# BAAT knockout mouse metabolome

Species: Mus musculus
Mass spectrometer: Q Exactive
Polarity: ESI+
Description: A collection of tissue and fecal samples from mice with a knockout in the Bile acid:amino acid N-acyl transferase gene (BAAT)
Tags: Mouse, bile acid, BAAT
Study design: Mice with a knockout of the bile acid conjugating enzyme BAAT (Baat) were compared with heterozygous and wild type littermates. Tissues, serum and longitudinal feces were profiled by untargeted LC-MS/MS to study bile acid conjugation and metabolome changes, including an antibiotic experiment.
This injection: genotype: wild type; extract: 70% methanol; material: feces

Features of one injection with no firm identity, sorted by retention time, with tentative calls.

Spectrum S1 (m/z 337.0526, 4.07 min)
**MAJOR (15-100%)** 337.0521 [C19H13O4S+ (precursor)], 255.0799 [C19H11O+], 91.0654
**MINOR (0-15%)** 257.0959 [C19H13O+], 256.0886, 166.1363
Interpretation: Best ion formula, uncertain: C19H13O4S+.
Chance of each structure for C19H12O4S [M+H]+: O=S1(=O)OC2(c3ccccc3Oc3ccccc32)c2ccccc21, p=0.42; not listed, p=0.58

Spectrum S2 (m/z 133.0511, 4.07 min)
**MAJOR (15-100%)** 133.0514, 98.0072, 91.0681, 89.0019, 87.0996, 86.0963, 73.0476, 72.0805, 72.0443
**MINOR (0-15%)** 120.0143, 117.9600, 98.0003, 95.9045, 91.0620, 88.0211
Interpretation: By mass alone: 72.0805 C4H10N+, 72.0443 C3H6NO+.

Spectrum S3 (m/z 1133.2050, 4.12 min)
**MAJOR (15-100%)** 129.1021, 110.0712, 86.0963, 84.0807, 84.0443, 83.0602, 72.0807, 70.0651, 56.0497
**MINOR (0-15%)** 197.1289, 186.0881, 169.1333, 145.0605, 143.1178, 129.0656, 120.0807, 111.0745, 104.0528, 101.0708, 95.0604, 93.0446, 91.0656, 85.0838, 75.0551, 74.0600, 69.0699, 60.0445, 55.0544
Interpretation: By mass alone: 169.1333 C9H17N2O+, 145.0605 C5H9N2O3+, 143.1178 C7H15N2O+, 129.1021 C6H13N2O+, 129.0656 C5H9N2O2+, 120.0807 C8H10N+, 110.0712 C5H8N3+, 101.0708 C4H9N2O+, 95.0604 C5H7N2+, 93.0446 C5H5N2+, 86.0963 C5H12N+, 84.0807 C5H10N+, 84.0443 C4H6NO+, 83.0602 C4H7N2+, 74.0600 C3H8NO+, 72.0807 C4H10N+, 70.0651 C4H8N+, 69.0699 C5H9+, 60.0445 C2H6NO+, 56.0497 C3H6N+, 55.0544 C4H7+.

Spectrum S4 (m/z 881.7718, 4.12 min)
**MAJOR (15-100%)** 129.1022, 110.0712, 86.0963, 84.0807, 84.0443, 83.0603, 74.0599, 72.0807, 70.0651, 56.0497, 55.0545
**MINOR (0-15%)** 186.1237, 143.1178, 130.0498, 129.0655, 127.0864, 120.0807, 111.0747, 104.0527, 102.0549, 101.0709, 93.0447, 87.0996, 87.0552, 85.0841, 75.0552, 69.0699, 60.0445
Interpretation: By mass alone: 143.1178 C7H15N2O+, 130.0498 C5H8NO3+, 129.1022 C6H13N2O+, 120.0807 C8H10N+, 110.0712 C5H8N3+, 102.0549 C4H8NO2+, 101.0709 C4H9N2O+, 93.0447 C5H5N2+, 87.0552 C3H7N2O+, 86.0963 C5H12N+, 84.0807 C5H10N+, 84.0443 C4H6NO+, 83.0603 C4H7N2+, 74.0599 C3H8NO+, 72.0807 C4H10N+, 70.0651 C4H8N+, 60.0445 C2H6NO+, 56.0497 C3H6N+, 55.0545 C4H7+.

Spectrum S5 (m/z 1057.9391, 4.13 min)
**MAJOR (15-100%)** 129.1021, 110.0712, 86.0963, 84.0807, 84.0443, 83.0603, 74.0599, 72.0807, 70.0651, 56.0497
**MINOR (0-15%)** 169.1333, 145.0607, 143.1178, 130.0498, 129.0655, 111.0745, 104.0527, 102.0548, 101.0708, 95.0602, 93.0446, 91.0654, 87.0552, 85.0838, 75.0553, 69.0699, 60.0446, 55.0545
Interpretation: By mass alone: 169.1333 C9H17N2O+, 145.0607 C5H9N2O3+, 143.1178 C7H15N2O+, 130.0498 C5H8NO3+, 129.1021 C6H13N2O+, 129.0655 C5H9N2O2+, 110.0712 C5H8N3+, 101.0708 C4H9N2O+, 95.0602 C5H7N2+, 93.0446 C5H5N2+, 87.0552 C3H7N2O+, 86.0963 C5H12N+, 84.0807 C5H10N+, 84.0443 C4H6NO+, 83.0603 C4H7N2+, 75.0553 C2H7N2O+, 74.0599 C3H8NO+, 72.0807 C4H10N+, 70.0651 C4H8N+, 69.0699 C5H9+, 60.0446 C2H6NO+, 56.0497 C3H6N+, 55.0545 C4H7+.

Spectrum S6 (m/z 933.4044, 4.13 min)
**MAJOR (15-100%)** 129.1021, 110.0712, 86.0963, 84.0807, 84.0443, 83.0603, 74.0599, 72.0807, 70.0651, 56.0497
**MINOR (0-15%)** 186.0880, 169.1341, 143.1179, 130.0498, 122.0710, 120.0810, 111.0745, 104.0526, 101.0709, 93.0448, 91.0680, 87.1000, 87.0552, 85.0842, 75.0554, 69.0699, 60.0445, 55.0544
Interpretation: By mass alone: 143.1179 C7H15N2O+, 130.0498 C5H8NO3+, 129.1021 C6H13N2O+, 122.0710 C6H8N3+, 110.0712 C5H8N3+, 101.0709 C4H9N2O+, 93.0448 C5H5N2+, 87.0552 C3H7N2O+, 86.0963 C5H12N+, 84.0807 C5H10N+, 84.0443 C4H6NO+, 83.0603 C4H7N2+, 74.0599 C3H8NO+, 72.0807 C4H10N+, 70.0651 C4H8N+, 69.0699 C5H9+, 60.0445 C2H6NO+, 56.0497 C3H6N+, 55.0544 C4H7+.

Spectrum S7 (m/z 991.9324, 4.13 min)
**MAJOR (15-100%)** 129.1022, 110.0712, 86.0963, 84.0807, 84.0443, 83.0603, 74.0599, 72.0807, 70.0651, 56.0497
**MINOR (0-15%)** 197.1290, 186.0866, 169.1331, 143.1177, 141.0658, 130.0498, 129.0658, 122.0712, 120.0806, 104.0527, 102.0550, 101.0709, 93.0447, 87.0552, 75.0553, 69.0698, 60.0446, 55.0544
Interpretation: By mass alone: 169.1331 C9H17N2O+, 143.1177 C7H15N2O+, 130.0498 C5H8NO3+, 129.1022 C6H13N2O+, 129.0658 C5H9N2O2+, 110.0712 C5H8N3+, 102.0550 C4H8NO2+, 101.0709 C4H9N2O+, 93.0447 C5H5N2+, 87.0552 C3H7N2O+, 86.0963 C5H12N+, 84.0807 C5H10N+, 84.0443 C4H6NO+, 83.0603 C4H7N2+, 75.0553 C2H7N2O+, 74.0599 C3H8NO+, 72.0807 C4H10N+, 70.0651 C4H8N+, 69.0698 C5H9+, 60.0446 C2H6NO+, 56.0497 C3H6N+, 55.0544 C4H7+.

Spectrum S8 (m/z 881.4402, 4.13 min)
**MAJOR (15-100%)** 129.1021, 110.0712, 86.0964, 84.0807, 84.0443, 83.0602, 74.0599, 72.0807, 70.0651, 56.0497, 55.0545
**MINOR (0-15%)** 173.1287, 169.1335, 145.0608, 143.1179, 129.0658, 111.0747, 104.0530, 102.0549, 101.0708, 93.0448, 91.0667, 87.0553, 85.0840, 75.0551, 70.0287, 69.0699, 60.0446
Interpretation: By mass alone: 173.1287 C8H17N2O2+, 169.1335 C9H17N2O+, 145.0608 C5H9N2O3+, 143.1179 C7H15N2O+, 129.1021 C6H13N2O+, 129.0658 C5H9N2O2+, 110.0712 C5H8N3+, 102.0549 C4H8NO2+, 101.0708 C4H9N2O+, 93.0448 C5H5N2+, 87.0553 C3H7N2O+, 86.0964 C5H12N+, 84.0807 C5H10N+, 84.0443 C4H6NO+, 83.0602 C4H7N2+, 75.0551 C2H7N2O+, 74.0599 C3H8NO+, 72.0807 C4H10N+, 70.0651 C4H8N+, 70.0287 C3H4NO+, 69.0699 C5H9+, 60.0446 C2H6NO+, 56.0497 C3H6N+, 55.0545 C4H7+.

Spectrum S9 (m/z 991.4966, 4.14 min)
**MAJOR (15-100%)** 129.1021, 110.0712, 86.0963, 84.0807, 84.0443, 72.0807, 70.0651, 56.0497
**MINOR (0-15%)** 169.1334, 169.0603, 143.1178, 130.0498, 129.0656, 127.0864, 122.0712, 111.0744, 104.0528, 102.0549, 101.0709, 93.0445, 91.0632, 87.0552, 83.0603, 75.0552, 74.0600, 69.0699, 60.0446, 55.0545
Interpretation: By mass alone: 169.1334 C9H17N2O+, 143.1178 C7H15N2O+, 130.0498 C5H8NO3+, 129.1021 C6H13N2O+, 129.0656 C5H9N2O2+, 122.0712 C6H8N3+, 110.0712 C5H8N3+, 101.0709 C4H9N2O+, 93.0445 C5H5N2+, 87.0552 C3H7N2O+, 86.0963 C5H12N+, 84.0807 C5H10N+, 84.0443 C4H6NO+, 83.0603 C4H7N2+, 75.0552 C2H7N2O+, 74.0600 C3H8NO+, 72.0807 C4H10N+, 70.0651 C4H8N+, 69.0699 C5H9+, 60.0446 C2H6NO+, 56.0497 C3H6N+, 55.0545 C4H7+.

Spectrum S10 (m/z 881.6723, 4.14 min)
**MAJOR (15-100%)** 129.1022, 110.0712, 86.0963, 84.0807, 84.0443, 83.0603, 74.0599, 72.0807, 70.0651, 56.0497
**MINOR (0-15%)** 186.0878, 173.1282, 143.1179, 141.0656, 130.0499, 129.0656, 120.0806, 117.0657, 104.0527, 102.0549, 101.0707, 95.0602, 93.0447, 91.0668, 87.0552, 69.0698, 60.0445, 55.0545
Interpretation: By mass alone: 143.1179 C7H15N2O+, 129.1022 C6H13N2O+, 110.0712 C5H8N3+, 101.0707 C4H9N2O+, 95.0602 C5H7N2+, 93.0447 C5H5N2+, 87.0552 C3H7N2O+, 86.0963 C5H12N+, 84.0807 C5H10N+, 84.0443 C4H6NO+, 83.0603 C4H7N2+, 74.0599 C3H8NO+, 72.0807 C4H10N+, 70.0651 C4H8N+, 69.0698 C5H9+, 60.0445 C2H6NO+, 56.0497 C3H6N+, 55.0545 C4H7+.

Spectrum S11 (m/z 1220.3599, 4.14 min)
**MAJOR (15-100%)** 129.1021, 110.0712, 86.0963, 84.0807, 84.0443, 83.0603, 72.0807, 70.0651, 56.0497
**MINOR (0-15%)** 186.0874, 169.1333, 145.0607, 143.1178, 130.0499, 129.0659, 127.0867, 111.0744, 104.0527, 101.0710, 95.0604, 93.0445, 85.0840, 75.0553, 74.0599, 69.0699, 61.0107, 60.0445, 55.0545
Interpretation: By mass alone: 169.1333 C9H17N2O+, 143.1178 C7H15N2O+, 129.1021 C6H13N2O+, 129.0659 C5H9N2O2+, 110.0712 C5H8N3+, 101.0710 C4H9N2O+, 95.0604 C5H7N2+, 93.0445 C5H5N2+, 86.0963 C5H12N+, 84.0807 C5H10N+, 84.0443 C4H6NO+, 83.0603 C4H7N2+, 75.0553 C2H7N2O+, 74.0599 C3H8NO+, 72.0807 C4H10N+, 70.0651 C4H8N+, 60.0445 C2H6NO+, 56.0497 C3H6N+, 55.0545 C4H7+.

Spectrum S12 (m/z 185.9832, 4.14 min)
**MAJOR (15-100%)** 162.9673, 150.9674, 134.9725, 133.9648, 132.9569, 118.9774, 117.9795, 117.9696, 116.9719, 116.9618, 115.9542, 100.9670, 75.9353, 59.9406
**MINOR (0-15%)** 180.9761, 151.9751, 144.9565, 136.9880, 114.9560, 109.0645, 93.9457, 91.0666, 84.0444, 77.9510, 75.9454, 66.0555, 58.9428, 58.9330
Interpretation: Reads as inorganic or metal-containing ion.

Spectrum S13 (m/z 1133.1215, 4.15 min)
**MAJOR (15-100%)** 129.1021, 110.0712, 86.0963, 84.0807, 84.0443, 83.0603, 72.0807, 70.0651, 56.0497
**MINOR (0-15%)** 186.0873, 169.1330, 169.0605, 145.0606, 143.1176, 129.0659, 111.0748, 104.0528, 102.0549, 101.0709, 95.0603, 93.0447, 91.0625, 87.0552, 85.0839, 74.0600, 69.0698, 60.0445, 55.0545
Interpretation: By mass alone: 169.1330 C9H17N2O+, 143.1176 C7H15N2O+, 129.1021 C6H13N2O+, 129.0659 C5H9N2O2+, 110.0712 C5H8N3+, 101.0709 C4H9N2O+, 95.0603 C5H7N2+, 93.0447 C5H5N2+, 87.0552 C3H7N2O+, 86.0963 C5H12N+, 84.0807 C5H10N+, 84.0443 C4H6NO+, 83.0603 C4H7N2+, 74.0600 C3H8NO+, 72.0807 C4H10N+, 70.0651 C4H8N+, 69.0698 C5H9+, 60.0445 C2H6NO+, 56.0497 C3H6N+, 55.0545 C4H7+.

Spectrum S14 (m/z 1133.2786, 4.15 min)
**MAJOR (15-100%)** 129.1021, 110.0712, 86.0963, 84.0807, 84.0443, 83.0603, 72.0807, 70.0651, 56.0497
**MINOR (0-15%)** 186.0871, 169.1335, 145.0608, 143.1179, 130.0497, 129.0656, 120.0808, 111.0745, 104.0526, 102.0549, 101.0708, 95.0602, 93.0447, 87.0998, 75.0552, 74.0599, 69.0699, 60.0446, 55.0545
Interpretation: By mass alone: 169.1335 C9H17N2O+, 143.1179 C7H15N2O+, 130.0497 C5H8NO3+, 129.1021 C6H13N2O+, 129.0656 C5H9N2O2+, 110.0712 C5H8N3+, 101.0708 C4H9N2O+, 95.0602 C5H7N2+, 93.0447 C5H5N2+, 86.0963 C5H12N+, 84.0807 C5H10N+, 84.0443 C4H6NO+, 83.0603 C4H7N2+, 74.0599 C3H8NO+, 72.0807 C4H10N+, 70.0651 C4H8N+, 69.0699 C5H9+, 60.0446 C2H6NO+, 56.0497 C3H6N+, 55.0545 C4H7+.

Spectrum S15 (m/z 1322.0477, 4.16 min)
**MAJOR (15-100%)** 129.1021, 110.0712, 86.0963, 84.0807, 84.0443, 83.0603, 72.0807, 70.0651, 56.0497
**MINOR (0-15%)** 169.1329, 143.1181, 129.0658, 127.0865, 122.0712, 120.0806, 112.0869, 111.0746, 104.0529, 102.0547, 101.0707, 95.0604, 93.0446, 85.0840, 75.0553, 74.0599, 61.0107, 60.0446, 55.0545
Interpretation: By mass alone: 169.1329 C9H17N2O+, 143.1181 C7H15N2O+, 129.1021 C6H13N2O+, 122.0712 C6H8N3+, 110.0712 C5H8N3+, 101.0707 C4H9N2O+, 93.0446 C5H5N2+, 86.0963 C5H12N+, 84.0807 C5H10N+, 84.0443 C4H6NO+, 83.0603 C4H7N2+, 74.0599 C3H8NO+, 72.0807 C4H10N+, 70.0651 C4H8N+, 60.0446 C2H6NO+, 56.0497 C3H6N+, 55.0545 C4H7+.

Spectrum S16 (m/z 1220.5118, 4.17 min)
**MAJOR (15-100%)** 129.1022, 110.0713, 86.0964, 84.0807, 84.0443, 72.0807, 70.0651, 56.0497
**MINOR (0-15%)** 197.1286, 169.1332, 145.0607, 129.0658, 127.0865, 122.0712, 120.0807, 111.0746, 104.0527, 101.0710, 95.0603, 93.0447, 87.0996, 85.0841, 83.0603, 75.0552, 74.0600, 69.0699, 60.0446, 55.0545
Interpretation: By mass alone: 129.1022 C6H13N2O+, 110.0713 C5H8N3+, 101.0710 C4H9N2O+, 95.0603 C5H7N2+, 93.0447 C5H5N2+, 86.0964 C5H12N+, 84.0807 C5H10N+, 84.0443 C4H6NO+, 83.0603 C4H7N2+, 74.0600 C3H8NO+, 72.0807 C4H10N+, 70.0651 C4H8N+, 69.0699 C5H9+, 60.0446 C2H6NO+, 56.0497 C3H6N+, 55.0545 C4H7+.

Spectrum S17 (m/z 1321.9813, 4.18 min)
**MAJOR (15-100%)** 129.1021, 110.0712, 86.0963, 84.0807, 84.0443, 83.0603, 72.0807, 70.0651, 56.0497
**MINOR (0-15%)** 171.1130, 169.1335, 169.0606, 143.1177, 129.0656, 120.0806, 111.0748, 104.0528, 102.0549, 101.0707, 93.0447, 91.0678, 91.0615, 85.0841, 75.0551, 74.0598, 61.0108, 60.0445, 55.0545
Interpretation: By mass alone: 171.1130 C8H15N2O2+, 169.1335 C9H17N2O+, 143.1177 C7H15N2O+, 129.1021 C6H13N2O+, 129.0656 C5H9N2O2+, 120.0806 C8H10N+, 110.0712 C5H8N3+, 102.0549 C4H8NO2+, 101.0707 C4H9N2O+, 93.0447 C5H5N2+, 86.0963 C5H12N+, 84.0807 C5H10N+, 84.0443 C4H6NO+, 83.0603 C4H7N2+, 75.0551 C2H7N2O+, 74.0598 C3H8NO+, 72.0807 C4H10N+, 70.0651 C4H8N+, 60.0445 C2H6NO+, 56.0497 C3H6N+, 55.0545 C4H7+.

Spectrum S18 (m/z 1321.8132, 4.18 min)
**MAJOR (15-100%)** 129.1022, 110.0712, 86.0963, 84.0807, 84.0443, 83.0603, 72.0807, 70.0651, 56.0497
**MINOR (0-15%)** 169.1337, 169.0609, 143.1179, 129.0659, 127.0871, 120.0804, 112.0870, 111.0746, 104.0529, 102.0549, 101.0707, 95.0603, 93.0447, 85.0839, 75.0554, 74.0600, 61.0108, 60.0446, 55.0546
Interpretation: By mass alone: 169.1337 C9H17N2O+, 143.1179 C7H15N2O+, 129.1022 C6H13N2O+, 110.0712 C5H8N3+, 101.0707 C4H9N2O+, 93.0447 C5H5N2+, 86.0963 C5H12N+, 84.0807 C5H10N+, 84.0443 C4H6NO+, 83.0603 C4H7N2+, 74.0600 C3H8NO+, 72.0807 C4H10N+, 70.0651 C4H8N+, 60.0446 C2H6NO+, 56.0497 C3H6N+.

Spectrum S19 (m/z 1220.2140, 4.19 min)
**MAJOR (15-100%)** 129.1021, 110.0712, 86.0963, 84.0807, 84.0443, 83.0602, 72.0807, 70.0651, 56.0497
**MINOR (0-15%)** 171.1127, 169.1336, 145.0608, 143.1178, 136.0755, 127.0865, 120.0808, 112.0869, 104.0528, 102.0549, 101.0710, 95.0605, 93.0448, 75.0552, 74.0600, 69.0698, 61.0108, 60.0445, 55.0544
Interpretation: By mass alone: 169.1336 C9H17N2O+, 145.0608 C5H9N2O3+, 143.1178 C7H15N2O+, 129.1021 C6H13N2O+, 127.0865 C6H11N2O+, 120.0808 C8H10N+, 110.0712 C5H8N3+, 102.0549 C4H8NO2+, 101.0710 C4H9N2O+, 95.0605 C5H7N2+, 93.0448 C5H5N2+, 86.0963 C5H12N+, 84.0807 C5H10N+, 84.0443 C4H6NO+, 83.0602 C4H7N2+, 75.0552 C2H7N2O+, 74.0600 C3H8NO+, 72.0807 C4H10N+, 70.0651 C4H8N+, 69.0698 C5H9+, 60.0445 C2H6NO+, 56.0497 C3H6N+, 55.0544 C4H7+.
